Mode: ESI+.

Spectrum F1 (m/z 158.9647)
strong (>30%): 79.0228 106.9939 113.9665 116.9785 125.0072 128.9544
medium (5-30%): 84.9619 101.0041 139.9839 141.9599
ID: Reads as inorganic or metal-containing ion. Estimated probability 0.80. Eluted at 0.7 min.

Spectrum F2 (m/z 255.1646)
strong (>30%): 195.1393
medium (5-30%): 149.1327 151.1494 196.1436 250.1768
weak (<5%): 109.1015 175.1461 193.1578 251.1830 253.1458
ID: Unknown. Eluted at 7.8 min.

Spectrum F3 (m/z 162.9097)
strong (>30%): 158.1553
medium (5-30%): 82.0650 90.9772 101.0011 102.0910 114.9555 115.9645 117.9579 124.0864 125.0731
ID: Not annotated. Eluted at 17.2 min.

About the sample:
MS platform: Maxis II HD Bruker q-TOF
Study design: A spectral library dataset of NIH natural products plate 15 acquired with different MS/MS precursor filtering (isolation) windows from 0.5 to 10 Da. The design tests how window width affects acquisition; blanks are included.
Sample: run type: blank; method: filtering window 10 Da
Title: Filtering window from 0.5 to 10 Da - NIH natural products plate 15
